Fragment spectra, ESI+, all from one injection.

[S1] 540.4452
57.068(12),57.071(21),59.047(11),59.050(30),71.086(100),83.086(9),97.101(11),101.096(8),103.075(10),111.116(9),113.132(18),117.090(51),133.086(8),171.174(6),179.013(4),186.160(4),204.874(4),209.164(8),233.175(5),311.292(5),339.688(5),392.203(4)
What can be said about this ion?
Tentatively CCCCCCCCCCCCOCC(C)OCC(C)OCCOCCOCCOCCOCCO or a related isomer (C28H58O8, [M+NH4]+). Confidence 0.52. Elutes at 10.5 min.
Peak formulas, by exact mass: 171.174 C11H23O+; 117.090 C6H13O2+; 113.132 C8H17+; 111.116 C8H15+; 103.075 C5H11O2+; 101.096 C6H13O+; 97.101 C7H13+; 83.086 C6H11+; 71.086 C5H11+; 59.050 C3H7O+; 57.071 C4H9+

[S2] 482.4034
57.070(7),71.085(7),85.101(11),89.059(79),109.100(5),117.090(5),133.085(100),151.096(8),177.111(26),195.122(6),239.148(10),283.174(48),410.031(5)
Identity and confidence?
C25H56NO7+; most likely C25H52O7 as [M+NH4]+. No structure assigned. Likely class: Organooxygen compounds. Confidence 0.88. Elutes at 10.4 min.
Ranked candidates for C25H52O7 [M+NH4]+: 27% CCCCCCCCCCCCCOCCOCCOCCOCCOCCOCCO; 8% CCCCCCCCCCCC(C)OCCOCCOCCOCCOCCOCCO (in silico); 65% other
Peak formulas, by exact mass: 283.174 C12H27O7+; 239.148 C10H23O6+; 195.122 C8H19O5+; 151.096 C6H15O4+; 117.090 C6H13O2+; 109.100 C8H13+; 85.101 C6H13+; 71.085 C5H11+; 57.070 C4H9+

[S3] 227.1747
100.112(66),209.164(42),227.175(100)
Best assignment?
Tentatively 1,8-diazacyclotetradecane-2,7-dione, O=C1CCCCC(=O)NCCCCCCN1 (C12H22N2O2, [M+H]+). Confidence 0.65. Elutes at 11.0 min.
Ranked candidates for C12H22N2O2 [M+H]+: 65% 1,8-diazacyclotetradecane-2,7-dione, O=C1CCCCC(=O)NCCCCCCN1; 35% other
Peak formulas, by exact mass: 227.175 C12H23N2O2+ (precursor); 209.164 C12H21N2O+ (loss of H2O); 100.112 C6H14N+

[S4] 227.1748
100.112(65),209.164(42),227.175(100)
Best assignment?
Tentatively 1,8-diazacyclotetradecane-2,7-dione, O=C1CCCCC(=O)NCCCCCCN1 (C12H22N2O2, [M+H]+). Confidence 0.65. Elutes at 11.2 min.
Ranked candidates for C12H22N2O2 [M+H]+: 65% 1,8-diazacyclotetradecane-2,7-dione, O=C1CCCCC(=O)NCCCCCCN1; 35% other
Peak formulas, by exact mass: 227.175 C12H23N2O2+ (precursor); 209.164 C12H21N2O+ (loss of H2O); 100.112 C6H14N+

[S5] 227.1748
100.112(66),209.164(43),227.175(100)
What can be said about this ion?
Tentatively 1,8-diazacyclotetradecane-2,7-dione, O=C1CCCCC(=O)NCCCCCCN1 (C12H22N2O2, [M+H]+). Confidence 0.65. Elutes at 11.7 min.
Ranked candidates for C12H22N2O2 [M+H]+: 65% 1,8-diazacyclotetradecane-2,7-dione, O=C1CCCCC(=O)NCCCCCCN1; 35% other
Peak formulas, by exact mass: 227.175 C12H23N2O2+ (precursor); 209.164 C12H21N2O+ (loss of H2O); 100.112 C6H14N+

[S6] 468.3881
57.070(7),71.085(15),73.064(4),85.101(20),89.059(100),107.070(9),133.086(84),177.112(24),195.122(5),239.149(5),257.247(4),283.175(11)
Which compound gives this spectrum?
C24H54NO7+; most likely C24H50O7 as [M+NH4]+. No structure assigned. Confidence 0.81. Elutes at 10.6 min.
Ranked candidates for C24H50O7 [M+NH4]+: 38% Hexaethylene glycol monododecyl ether, CCCCCCCCCCCCOCCOCCOCCOCCOCCOCCO; 5% CCCCCCCCCCC(C)OCCOCCOCCOCCOCCOCCO (in silico); 57% other
Peak formulas, by exact mass: 283.175 C12H27O7+; 257.247 C16H33O2+; 239.149 C10H23O6+; 195.122 C8H19O5+; 107.070 C4H11O3+; 85.101 C6H13+; 73.064 C4H9O+; 71.085 C5H11+; 57.070 C4H9+

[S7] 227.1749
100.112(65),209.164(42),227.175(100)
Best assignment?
Tentatively 1,8-diazacyclotetradecane-2,7-dione, O=C1CCCCC(=O)NCCCCCCN1 (C12H22N2O2, [M+H]+). Confidence 0.65. Elutes at 11.5 min.
Ranked candidates for C12H22N2O2 [M+H]+: 65% 1,8-diazacyclotetradecane-2,7-dione, O=C1CCCCC(=O)NCCCCCCN1; 35% other
Peak formulas, by exact mass: 227.175 C12H23N2O2+ (precursor); 209.164 C12H21N2O+ (loss of H2O); 100.112 C6H14N+

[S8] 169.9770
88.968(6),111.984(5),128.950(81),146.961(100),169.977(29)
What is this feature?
Likely inorganic or metal-containing ion. Confidence 0.80. Elutes at 14.0 min.

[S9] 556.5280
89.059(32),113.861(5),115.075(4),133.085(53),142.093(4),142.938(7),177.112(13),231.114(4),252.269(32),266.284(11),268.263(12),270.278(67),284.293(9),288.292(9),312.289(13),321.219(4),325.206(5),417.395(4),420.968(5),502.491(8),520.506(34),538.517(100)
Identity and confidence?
A weak lead: Cer 34:0;O3, C34H69NO4, [M+H]+. Confidence 0.85. Elutes at 13.1 min.
Peak formulas, by exact mass: 538.517 C34H68NO3+ (loss of H2O); 520.506 C34H66NO2+ (loss of 2 H2O); 312.289 C19H38NO2+; 284.293 C18H38NO+; 270.278 C17H36NO+; 268.263 C17H34NO+; 266.284 C18H36N+; 115.075 C6H11O2+

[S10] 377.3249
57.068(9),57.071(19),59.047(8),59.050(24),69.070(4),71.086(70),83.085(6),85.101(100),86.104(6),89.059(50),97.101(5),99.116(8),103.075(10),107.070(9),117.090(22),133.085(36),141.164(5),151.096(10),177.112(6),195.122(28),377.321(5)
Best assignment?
Tentatively 2-[2-[2-(2-tridecoxyethoxy)ethoxy]ethoxy]ethanol, CCCCCCCCCCCCCOCCOCCOCCOCCO or a related isomer (C21H44O5, [M+H]+). Confidence 0.51. Elutes at 10.4 min.
Ranked candidates for C21H44O5 [M+H]+: 35% 2-[2-[2-(2-tridecoxyethoxy)ethoxy]ethoxy]ethanol, CCCCCCCCCCCCCOCCOCCOCCOCCO; 65% other
Peak formulas, by exact mass: 377.321 C21H45O5+ (precursor); 195.122 C8H19O5+; 151.096 C6H15O4+; 141.164 C10H21+; 117.090 C6H13O2+; 107.070 C4H11O3+; 103.075 C5H11O2+; 99.116 C7H15+; 97.101 C7H13+; 85.101 C6H13+; 83.085 C6H11+; 71.086 C5H11+; 69.070 C5H9+; 59.050 C3H7O+

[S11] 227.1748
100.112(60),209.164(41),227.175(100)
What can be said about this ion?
Tentatively 1,8-diazacyclotetradecane-2,7-dione, O=C1CCCCC(=O)NCCCCCCN1 (C12H22N2O2, [M+H]+). Confidence 0.65. Elutes at 12.1 min.
Ranked candidates for C12H22N2O2 [M+H]+: 65% 1,8-diazacyclotetradecane-2,7-dione, O=C1CCCCC(=O)NCCCCCCN1; 35% other
Peak formulas, by exact mass: 227.175 C12H23N2O2+ (precursor); 209.164 C12H21N2O+ (loss of H2O); 100.112 C6H14N+

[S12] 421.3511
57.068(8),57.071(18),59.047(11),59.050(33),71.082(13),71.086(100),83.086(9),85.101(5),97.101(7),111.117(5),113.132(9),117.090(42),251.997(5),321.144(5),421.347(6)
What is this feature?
Tentative composition C23H49O6+. Confidence 0.70. Elutes at 10.4 min.
Ranked candidates for C23H48O6 [M+H]+: 23% CCCCC(CC)COC(C)COC(C)COC(C)COC(C)COC(C)CO; 17% CCCCCCCCOC(C)COC(C)COC(C)COC(C)COC(C)CO; 5% CC(C)COCC(C)OCC(C)OCC(C)OCC(C)OCC(C)OCC(C)C; 4% 2-[2-[2-[2-(2-tridecoxyethoxy)ethoxy]ethoxy]ethoxy]ethanol, CCCCCCCCCCCCCOCCOCCOCCOCCOCCO; 51% other
Peak formulas, by exact mass: 421.347 C23H49O6+ (precursor); 117.090 C6H13O2+; 113.132 C8H17+; 111.117 C8H15+; 97.101 C7H13+; 85.101 C6H13+; 83.086 C6H11+; 71.086 C5H11+; 59.050 C3H7O+

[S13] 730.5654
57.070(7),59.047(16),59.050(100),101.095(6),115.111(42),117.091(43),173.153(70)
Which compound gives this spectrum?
Tentatively CCCCOCC(C)OCC(C)OCC(C)OCC(C)OCC(C)OCC(C)OCC(C)OCC(C)OCC(C)OCC(C)OCC(C)O or a related isomer (C37H76O12, [M+NH4]+). Confidence 0.50. Elutes at 10.5 min.
Ranked candidates for C37H76O12 [M+NH4]+: 34% CCCCOCC(C)OCC(C)OCC(C)OCC(C)OCC(C)OCC(C)OCC(C)OCC(C)OCC(C)OCC(C)OCC(C)O; 23% CCCCOC(C)COC(C)COC(C)COC(C)COC(C)COC(C)COC(C)COC(C)COC(C)COC(C)COC(C)CO; 4% CCCCOCCCOCCCOCCCOCCCOCCCOCCCOCCCOCCCOCCCOCCCOCCCO; 39% other
Peak formulas, by exact mass: 173.153 C10H21O2+; 117.091 C6H13O2+; 115.111 C7H15O+; 101.095 C6H13O+; 59.050 C3H7O+; 57.070 C4H9+

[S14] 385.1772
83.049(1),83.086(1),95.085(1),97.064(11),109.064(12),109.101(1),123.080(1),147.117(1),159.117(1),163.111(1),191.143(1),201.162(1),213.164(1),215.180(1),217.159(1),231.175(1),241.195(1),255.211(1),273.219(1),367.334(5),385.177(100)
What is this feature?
Small ions: 163.111 C11H15O+, 123.080 C8H11O+, 109.064 C7H9O+, 97.064 C6H9O+, 95.085 C7H11+, 83.049 C5H7O+. Elutes at 13.0 min.

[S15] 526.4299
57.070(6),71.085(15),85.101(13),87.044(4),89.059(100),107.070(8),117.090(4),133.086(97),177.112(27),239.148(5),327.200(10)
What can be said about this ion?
Tentatively CCCCCCCCCCCCCOCCOCCOCCOCCOCCOCCOCCO or a related isomer (C27H56O8, [M+NH4]+). Confidence 0.68. Elutes at 11.4 min.
Ranked candidates for C27H56O8 [M+NH4]+: 68% CCCCCCCCCCCCCOCCOCCOCCOCCOCCOCCOCCO; 4% CC(C)CCCCCCCCCCOCCOCCOCCOCCOCCOCCOCCO; 28% other
Peak formulas, by exact mass: 327.200 C14H31O8+; 239.148 C10H23O6+; 117.090 C6H13O2+; 107.070 C4H11O3+; 87.044 C4H7O2+; 85.101 C6H13+; 71.085 C5H11+; 57.070 C4H9+

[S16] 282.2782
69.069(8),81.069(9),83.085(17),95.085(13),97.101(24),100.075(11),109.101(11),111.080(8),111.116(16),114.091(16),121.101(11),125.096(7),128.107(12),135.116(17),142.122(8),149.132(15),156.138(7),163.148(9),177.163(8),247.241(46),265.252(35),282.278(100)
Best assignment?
A weak lead: FA 18:1 amide, C18H35NO, [M+H]+. Confidence 0.51. Elutes at 10.6 min.
Peak formulas, by exact mass: 282.278 C18H36NO+ (precursor); 265.252 C18H33O+ (loss of NH3); 247.241 C18H31+ (loss of H2O + NH3); 156.138 C9H18NO+; 149.132 C11H17+; 142.122 C8H16NO+; 135.116 C10H15+; 128.107 C7H14NO+; 125.096 C8H13O+; 121.101 C9H13+; 114.091 C6H12NO+; 111.116 C8H15+; 111.080 C7H11O+; 109.101 C8H13+; 100.075 C5H10NO+; 97.101 C7H13+; 95.085 C7H11+; 83.085 C6H11+; 81.069 C6H9+; 69.069 C5H9+

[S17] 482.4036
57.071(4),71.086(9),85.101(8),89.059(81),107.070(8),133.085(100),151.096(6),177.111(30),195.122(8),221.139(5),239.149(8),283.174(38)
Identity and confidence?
C25H56NO7+; most likely C25H52O7 as [M+NH4]+. No structure assigned. Confidence 0.88. Elutes at 11.3 min.
Ranked candidates for C25H52O7 [M+NH4]+: 27% CCCCCCCCCCCCCOCCOCCOCCOCCOCCOCCO; 8% CCCCCCCCCCCC(C)OCCOCCOCCOCCOCCOCCO (in silico); 65% other
Peak formulas, by exact mass: 283.174 C12H27O7+; 239.149 C10H23O6+; 195.122 C8H19O5+; 151.096 C6H15O4+; 107.070 C4H11O3+; 85.101 C6H13+; 71.086 C5H11+

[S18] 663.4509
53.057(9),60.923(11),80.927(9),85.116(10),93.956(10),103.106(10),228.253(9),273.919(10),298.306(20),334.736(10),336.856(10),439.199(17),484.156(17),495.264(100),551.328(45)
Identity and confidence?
Tentatively Tris(2,4-di-tert-butylphenyl)phosphate, CC(C)(C)c1ccc(OP(=O)(Oc2ccc(C(C)(C)C)cc2C(C)(C)C)Oc2ccc(C(C)(C)C)cc2C(C)(C)C)c(C(C)(C)C)c1 (C42H63O4P, [M+H]+). Elutes at 11.1 min.

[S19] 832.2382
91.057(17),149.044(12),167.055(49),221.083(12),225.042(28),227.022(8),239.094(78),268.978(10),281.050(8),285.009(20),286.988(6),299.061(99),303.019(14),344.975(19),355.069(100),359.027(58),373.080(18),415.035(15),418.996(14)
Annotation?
Likely siloxane background ion. Confidence 0.95. Elutes at 13.8 min.

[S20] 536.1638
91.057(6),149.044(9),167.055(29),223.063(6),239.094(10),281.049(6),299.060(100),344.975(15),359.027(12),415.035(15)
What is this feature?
Likely siloxane background ion. Confidence 0.95. Elutes at 12.7 min.

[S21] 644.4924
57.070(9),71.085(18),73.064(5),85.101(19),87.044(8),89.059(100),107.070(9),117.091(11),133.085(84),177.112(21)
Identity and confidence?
Tentatively CCCCCCCCCCCCOCCOCCOCCOCCOCCOCCOCCOCCOCCOCCO or a related isomer (C32H66O11, [M+NH4]+). Confidence 0.52. Elutes at 10.9 min.
Ranked candidates for C32H66O11 [M+NH4]+: 52% CCCCCCCCCCCCOCCOCCOCCOCCOCCOCCOCCOCCOCCOCCO; 48% other
Peak formulas, by exact mass: 177.112 C8H17O4+; 133.085 C6H13O3+; 117.091 C6H13O2+; 107.070 C4H11O3+; 89.059 C4H9O2+; 87.044 C4H7O2+; 85.101 C6H13+; 73.064 C4H9O+; 71.085 C5H11+; 57.070 C4H9+

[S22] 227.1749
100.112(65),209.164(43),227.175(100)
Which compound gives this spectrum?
Tentatively 1,8-diazacyclotetradecane-2,7-dione, O=C1CCCCC(=O)NCCCCCCN1 (C12H22N2O2, [M+H]+). Confidence 0.65. Elutes at 11.9 min.
Ranked candidates for C12H22N2O2 [M+H]+: 65% 1,8-diazacyclotetradecane-2,7-dione, O=C1CCCCC(=O)NCCCCCCN1; 35% other
Peak formulas, by exact mass: 227.175 C12H23N2O2+ (precursor); 209.164 C12H21N2O+ (loss of H2O); 100.112 C6H14N+

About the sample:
Source given for the study: environmental samples
Mass spectrometer: LTQ Orbitrap Elite
Study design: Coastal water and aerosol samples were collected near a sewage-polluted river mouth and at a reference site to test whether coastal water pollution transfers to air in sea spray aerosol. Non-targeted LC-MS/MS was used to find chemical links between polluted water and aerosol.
This injection: material: sea spray aerosol on filter
Study: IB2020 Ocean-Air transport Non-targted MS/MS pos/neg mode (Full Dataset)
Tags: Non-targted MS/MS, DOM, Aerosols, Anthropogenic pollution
